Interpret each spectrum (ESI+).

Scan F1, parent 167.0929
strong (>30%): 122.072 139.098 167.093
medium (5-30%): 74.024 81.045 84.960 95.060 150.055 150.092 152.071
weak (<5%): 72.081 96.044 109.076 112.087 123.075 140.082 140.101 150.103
C7H11N4O+; most likely C7H10N4O as [M+H]+. No structure assigned. Confidence 0.84. RT 19 s.
Fragment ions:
  m/z 81.045 C4H5N2+ loss of C3H6N2O
  m/z 95.060 C5H7N2+ loss of C2H4N2O
  m/z 96.044 C5H6NO+ loss of C2H5N3
  m/z 109.076 C6H9N2+ loss of CH2N2O
  m/z 112.087 C5H10N3+ loss of C2HNO
  m/z 122.072 C6H8N3+ loss of CH3NO
  m/z 139.098 C6H11N4+ loss of CO
  m/z 140.082 C6H10N3O+ loss of HCN
  m/z 167.093 C7H11N4O+ precursor
Chance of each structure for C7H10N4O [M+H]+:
  4-amino-5-formamidomethyl-2-methylpyrimidine, Cc1ncc(CNC=O)c(N)n1 (23%)
  not listed (77%)

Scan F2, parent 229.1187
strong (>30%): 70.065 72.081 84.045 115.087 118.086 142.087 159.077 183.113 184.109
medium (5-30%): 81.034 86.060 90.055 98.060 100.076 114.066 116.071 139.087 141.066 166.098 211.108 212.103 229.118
C10H17N2O4+; most likely C10H16N2O4 as [M+H]+. No structure assigned. Confidence 0.79. RT 22 s.
Fragment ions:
  m/z 70.065 C4H8N+
  m/z 72.081 C4H10N+
  m/z 81.034 C5H5O+
  m/z 84.045 C4H6NO+
  m/z 86.060 C4H8NO+
  m/z 90.055 C3H8NO2+
  m/z 98.060 C5H8NO+
  m/z 100.076 C5H10NO+
  m/z 115.087 C5H11N2O+
  m/z 116.071 C5H10NO2+
  m/z 118.086 C5H12NO2+
  m/z 139.087 C7H11N2O+ loss of C3H6O3
  m/z 141.066 C6H9N2O2+ loss of C4H8O2
  m/z 142.087 C7H12NO2+ loss of C3H5NO2
  m/z 159.077 C6H11N2O3+ loss of C4H6O
  m/z 183.113 C9H15N2O2+ loss of CH2O2
  m/z 211.108 C10H15N2O3+ loss of H2O
  m/z 229.118 C10H17N2O4+ precursor

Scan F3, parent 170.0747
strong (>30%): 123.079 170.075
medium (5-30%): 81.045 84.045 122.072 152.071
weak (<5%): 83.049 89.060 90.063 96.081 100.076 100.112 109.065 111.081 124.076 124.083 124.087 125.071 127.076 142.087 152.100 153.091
Likely 2-methyl-5-(methylsulfanylmethyl)pyrimidin-4-amine, CSCc1cnc(C)nc1N (C7H11N3S, [M+H]+). Confidence 0.70. RT 24 s.
Fragment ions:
  m/z 81.045 C4H5N2+ loss of C3H7NS
  m/z 96.081 C6H10N+ loss of CH2N2S
  m/z 122.072 C6H8N3+ loss of CH4S
  m/z 123.079 C6H9N3+•
  m/z 124.087 C6H10N3+ loss of CH2S
  m/z 170.075 C7H12N3S+ precursor
Chance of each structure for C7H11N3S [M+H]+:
  2-methyl-5-(methylsulfanylmethyl)pyrimidin-4-amine, CSCc1cnc(C)nc1N (70%)
  not listed (30%)

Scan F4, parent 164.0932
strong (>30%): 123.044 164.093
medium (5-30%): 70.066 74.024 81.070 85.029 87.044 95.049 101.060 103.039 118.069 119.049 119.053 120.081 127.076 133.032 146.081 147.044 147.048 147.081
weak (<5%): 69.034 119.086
Ion formula probably C7H10N5+. RT 27 s.

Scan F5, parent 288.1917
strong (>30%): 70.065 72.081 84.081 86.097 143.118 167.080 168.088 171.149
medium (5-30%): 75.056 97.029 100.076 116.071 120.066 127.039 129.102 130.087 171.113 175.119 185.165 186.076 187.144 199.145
C13H26N3O4+; most likely C13H25N3O4 as [M+H]+. No structure assigned. A better scan would help confirm this. Confidence 0.91. RT 30 s.
Fragment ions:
  m/z 70.065 C4H8N+
  m/z 72.081 C4H10N+
  m/z 75.056 C2H7N2O+
  m/z 84.081 C5H10N+
  m/z 86.097 C5H12N+
  m/z 97.029 C5H5O2+
  m/z 100.076 C5H10NO+
  m/z 116.071 C5H10NO2+
  m/z 120.066 C4H10NO3+
  m/z 127.039 C6H7O3+
  m/z 129.102 C6H13N2O+
  m/z 130.087 C6H12NO2+
  m/z 143.118 C7H15N2O+
  m/z 171.113 C8H15N2O2+
  m/z 171.149 C9H19N2O+
  m/z 185.165 C10H21N2O+
  m/z 186.076 C8H12NO4+
  m/z 187.144 C9H19N2O2+
  m/z 199.145 C10H19N2O2+ loss of C3H7NO2

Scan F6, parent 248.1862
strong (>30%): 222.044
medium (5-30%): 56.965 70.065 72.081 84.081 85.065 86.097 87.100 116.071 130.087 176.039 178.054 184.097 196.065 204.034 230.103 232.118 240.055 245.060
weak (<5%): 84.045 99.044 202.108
Fragments with one fitting formula: 130.087 C6H12NO2+, 116.071 C5H10NO2+, 86.097 C5H12N+, 85.065 C5H9O+, 84.081 C5H10N+, 72.081 C4H10N+, 70.065 C4H8N+. RT 31 s.

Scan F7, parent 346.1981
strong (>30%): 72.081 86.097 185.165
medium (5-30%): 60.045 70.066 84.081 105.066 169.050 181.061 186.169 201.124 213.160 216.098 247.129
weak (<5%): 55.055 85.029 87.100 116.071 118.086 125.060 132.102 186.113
C15H28N3O6+; most likely C15H27N3O6 as [M+H]+. No structure assigned. Likely class: Polypeptides. Confidence 0.98. RT 43 s.
Fragment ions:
  m/z 55.055 C4H7+
  m/z 60.045 C2H6NO+
  m/z 70.066 C4H8N+
  m/z 72.081 C4H10N+
  m/z 84.081 C5H10N+
  m/z 85.029 C4H5O2+
  m/z 86.097 C5H12N+
  m/z 105.066 C3H9N2O2+
  m/z 116.071 C5H10NO2+
  m/z 125.060 C7H9O2+
  m/z 169.050 C8H9O4+
  m/z 181.061 C8H9N2O3+
  m/z 185.165 C10H21N2O+
  m/z 186.113 C9H16NO3+
  m/z 201.124 C9H17N2O3+
  m/z 213.160 C11H21N2O2+
  m/z 216.098 C8H14N3O4+
  m/z 247.129 C10H19N2O5+ loss of C5H9NO
Chance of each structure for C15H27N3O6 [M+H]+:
  Val-Leu-Asp, CC(C)CC(NC(=O)C(N)C(C)C)C(=O)NC(CC(=O)O)C(=O)O (11%)
  Val-Ile-Asp, CCC(C)C(NC(=O)C(N)C(C)C)C(=O)NC(CC(=O)O)C(=O)O (5%)
  Leu-Val-Asp, CC(C)CC(N)C(=O)NC(C(=O)NC(CC(=O)O)C(=O)O)C(C)C (3%)
  not listed (81%)

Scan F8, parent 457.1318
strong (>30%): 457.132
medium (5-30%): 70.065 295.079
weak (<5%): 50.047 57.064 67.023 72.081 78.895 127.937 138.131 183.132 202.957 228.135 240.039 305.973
Neutral losses: C6H10O5 to 295.079. Fragments with one fitting formula: 72.081 C4H10N+, 70.065 C4H8N+. Commonly read as 70.065 (proline immonium), though other structures fit. RT 45 s.

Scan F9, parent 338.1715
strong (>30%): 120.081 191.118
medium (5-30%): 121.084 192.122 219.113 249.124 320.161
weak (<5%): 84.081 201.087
Tentatively Ala-Phe-Thr, CC(N)C(=O)NC(Cc1ccccc1)C(=O)NC(C(=O)O)C(C)O or a related isomer (C16H23N3O5, [M+H]+). Confidence 0.51. RT 63 s.
Fragment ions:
  m/z 120.081 C8H10N+
  m/z 191.118 C11H15N2O+
  m/z 201.087 C8H13N2O4+
  m/z 219.113 C12H15N2O2+
  m/z 249.124 C13H17N2O3+ loss of C3H7NO2
  m/z 320.161 C16H22N3O4+ loss of H2O
Chance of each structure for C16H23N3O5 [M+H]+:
  Ala-Phe-Thr, CC(N)C(=O)NC(Cc1ccccc1)C(=O)NC(C(=O)O)C(C)O (15%)
  not listed (85%)

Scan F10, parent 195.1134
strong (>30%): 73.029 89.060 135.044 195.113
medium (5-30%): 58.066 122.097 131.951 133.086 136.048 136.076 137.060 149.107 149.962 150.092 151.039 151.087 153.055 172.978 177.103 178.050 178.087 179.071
Ranked ion formulas (unconfirmed): C10H15N2O2+ (67% of fragment height). The first would be C10H14N2O2 as [M+H]+. Under C10H15N2O2+: peaks explained: 178.087 C10H12NO2+, 177.103 C10H13N2O+, 151.087 C8H11N2O+, 150.092 C9H12NO+, 149.107 C9H13N2+, 137.060 C8H9O2+, 136.076 C8H10NO+, 135.044 C8H7O2+, 122.097 C8H12N+, 73.029 C3H5O2+, 58.066 C3H8N+. Neutral losses: NH3 to 178.087, CH3NO to 150.092, CH2O2 to 149.107. RT 66 s.

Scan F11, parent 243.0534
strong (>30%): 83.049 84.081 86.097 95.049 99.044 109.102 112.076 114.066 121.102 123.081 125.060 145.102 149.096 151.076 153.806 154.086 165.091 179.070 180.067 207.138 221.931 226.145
Ion formula probably C11H12KN2O2+. Another ion of the same compound would help confirm this. RT 68 s.

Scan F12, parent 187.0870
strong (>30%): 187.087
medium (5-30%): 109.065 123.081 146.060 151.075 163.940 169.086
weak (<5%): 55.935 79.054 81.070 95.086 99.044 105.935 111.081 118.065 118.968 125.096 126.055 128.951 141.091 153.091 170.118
Ion formula probably C11H11N2O+. RT 78 s.

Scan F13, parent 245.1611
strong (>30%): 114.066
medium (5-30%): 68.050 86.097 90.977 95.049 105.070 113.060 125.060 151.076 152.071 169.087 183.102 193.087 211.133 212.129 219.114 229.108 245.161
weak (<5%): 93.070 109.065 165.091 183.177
Ion formula probably C10H21N4O3+. This spectrum alone may not be enough to confirm it. Confidence 0.70. RT 79 s.
Fragment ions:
  m/z 68.050 C4H6N+
  m/z 86.097 C5H12N+
  m/z 93.070 C7H9+
  m/z 95.049 C6H7O+
  m/z 105.070 C8H9+
  m/z 109.065 C7H9O+
  m/z 113.060 C6H9O2+
  m/z 114.066 C4H8N3O+
  m/z 125.060 C7H9O2+
  m/z 152.071 C8H10NO2+ loss of C2H11N3O
  m/z 245.161 C10H21N4O3+ precursor

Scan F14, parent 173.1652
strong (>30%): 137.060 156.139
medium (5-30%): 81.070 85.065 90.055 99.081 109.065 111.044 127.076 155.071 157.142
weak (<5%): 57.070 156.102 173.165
C9H21N2O+; most likely C9H20N2O as [M+H]+. No structure assigned. Confidence 0.84. RT 90 s.
Fragment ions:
  m/z 81.070 C6H9+ loss of C3H12N2O
  m/z 85.065 C5H9O+ loss of C4H12N2
  m/z 99.081 C6H11O+ loss of C3H10N2
  m/z 156.139 C9H18NO+ loss of NH3
  m/z 173.165 C9H21N2O+ precursor

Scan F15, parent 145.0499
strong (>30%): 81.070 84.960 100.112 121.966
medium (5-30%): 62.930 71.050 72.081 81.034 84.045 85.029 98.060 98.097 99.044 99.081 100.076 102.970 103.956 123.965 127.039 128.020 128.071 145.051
Ion formula C6H9O4+; adduct and structure open. Some main peaks are unassigned, so the spectrum may be mixed. RT 106 s.

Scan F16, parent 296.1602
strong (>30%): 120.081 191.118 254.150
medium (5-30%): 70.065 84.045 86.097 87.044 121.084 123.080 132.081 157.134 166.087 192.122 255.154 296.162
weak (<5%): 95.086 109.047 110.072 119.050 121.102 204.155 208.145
Ion formula probably C14H22N3O4+. Confidence 0.66. RT 108 s.
Fragment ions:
  m/z 70.065 C4H8N+
  m/z 84.045 C4H6NO+
  m/z 86.097 C5H12N+
  m/z 87.044 C4H7O2+
  m/z 110.072 C5H8N3+
  m/z 119.050 C8H7O+
  m/z 120.081 C8H10N+
  m/z 123.080 C8H11O+
  m/z 132.081 C9H10N+
  m/z 157.134 C8H17N2O+
  m/z 166.087 C9H12NO2+
  m/z 191.118 C11H15N2O+
  m/z 254.150 C12H20N3O3+ loss of C2H2O
  m/z 296.162 C14H22N3O4+ precursor
Chance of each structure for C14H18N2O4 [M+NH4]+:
  2-(2-acetamidopropanoylamino)-3-phenylpropanoic acid, CC(=O)NC(C)C(=O)NC(Cc1ccccc1)C(=O)O (15%)
  not listed (85%)

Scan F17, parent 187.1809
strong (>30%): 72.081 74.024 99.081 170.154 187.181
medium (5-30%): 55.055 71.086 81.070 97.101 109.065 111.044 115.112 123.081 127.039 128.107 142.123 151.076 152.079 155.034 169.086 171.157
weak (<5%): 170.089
C10H23N2O+; most likely C10H22N2O as [M+H]+. No structure assigned. Confidence 0.85. RT 116 s.
Fragment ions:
  m/z 55.055 C4H7+
  m/z 71.086 C5H11+
  m/z 72.081 C4H10N+
  m/z 81.070 C6H9+
  m/z 97.101 C7H13+ loss of C3H10N2O
  m/z 99.081 C6H11O+ loss of C4H12N2
  m/z 115.112 C7H15O+ loss of C3H8N2
  m/z 128.107 C7H14NO+ loss of C3H9N
  m/z 142.123 C8H16NO+ loss of C2H7N
  m/z 170.154 C10H20NO+ loss of NH3
  m/z 187.181 C10H23N2O+ precursor

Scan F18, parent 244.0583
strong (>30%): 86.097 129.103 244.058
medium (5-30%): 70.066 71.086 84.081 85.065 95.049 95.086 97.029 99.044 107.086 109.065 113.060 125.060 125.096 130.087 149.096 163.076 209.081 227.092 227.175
Ion formula probably C11H11NNaO4+. Another ion of the same compound would help confirm this. Some main peaks are unassigned, so the spectrum may be mixed. RT 119 s.

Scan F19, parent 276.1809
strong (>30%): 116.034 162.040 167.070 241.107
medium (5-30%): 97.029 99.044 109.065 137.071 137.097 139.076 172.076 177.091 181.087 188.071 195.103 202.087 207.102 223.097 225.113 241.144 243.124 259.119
Ion formula probably C13H26NO5+. Confidence 0.65. RT 125 s.
Fragment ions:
  m/z 97.029 C5H5O2+
  m/z 99.044 C5H7O2+
  m/z 109.065 C7H9O+
  m/z 137.097 C9H13O+
  m/z 139.076 C8H11O2+
  m/z 162.040 C5H8NO5+
  m/z 177.091 C11H13O2+ loss of C2H13NO3
  m/z 181.087 C10H13O3+ loss of C3H13NO2
  m/z 195.103 C11H15O3+ loss of C2H11NO2
  m/z 241.144 C13H21O4+ loss of H2O + NH3

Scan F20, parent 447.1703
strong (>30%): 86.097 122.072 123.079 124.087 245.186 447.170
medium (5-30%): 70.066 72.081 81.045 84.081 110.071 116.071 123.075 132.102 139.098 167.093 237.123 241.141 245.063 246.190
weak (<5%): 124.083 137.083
Ranked ion formulas (unconfirmed): C21H27N4O5S+ (90% of fragment height). The first would be C21H26N4O5S as [M+H]+. Under C21H27N4O5S+: fragment formulas: 245.063 C14H13O2S+, 237.123 C12H17N2O3+, 167.093 C7H11N4O+, 139.098 C6H11N4+, 137.083 C6H9N4+, 132.102 C6H14NO2+, 124.087 C6H10N3+, 122.072 C6H8N3+, 116.071 C5H10NO2+, 110.071 C5H8N3+, 86.097 C5H12N+, 84.081 C5H10N+, 81.045 C4H5N2+, 72.081 C4H10N+, 70.066 C4H8N+. RT 126 s.

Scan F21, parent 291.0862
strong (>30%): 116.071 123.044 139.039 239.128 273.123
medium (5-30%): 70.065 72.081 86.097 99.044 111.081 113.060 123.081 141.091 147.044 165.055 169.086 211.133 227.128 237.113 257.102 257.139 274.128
Fragments with one fitting formula: 169.086 C9H13O3+, 141.091 C8H13O2+, 139.039 C7H7O3+, 123.081 C8H11O+, 123.044 C7H7O2+, 116.071 C5H10NO2+, 113.060 C6H9O2+, 111.081 C7H11O+, 99.044 C5H7O2+, 86.097 C5H12N+, 72.081 C4H10N+, 70.065 C4H8N+. Commonly read as 70.065 (proline immonium), though other structures fit. RT 127 s.

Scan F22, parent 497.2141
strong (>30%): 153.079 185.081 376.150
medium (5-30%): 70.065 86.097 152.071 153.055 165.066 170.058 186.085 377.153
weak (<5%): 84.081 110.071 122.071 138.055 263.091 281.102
Fragments with one fitting formula: 153.055 C8H9O3+, 152.071 C8H10NO2+, 86.097 C5H12N+, 70.065 C4H8N+. RT 130 s.

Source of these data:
Species: Homo sapiens
Instrument: Q Exactive
Study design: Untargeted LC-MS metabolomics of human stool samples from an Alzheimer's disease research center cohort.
Sample: material: stool
Dataset: U19 Stanford ADRC Samples
Keywords: metabolomics, stool samples
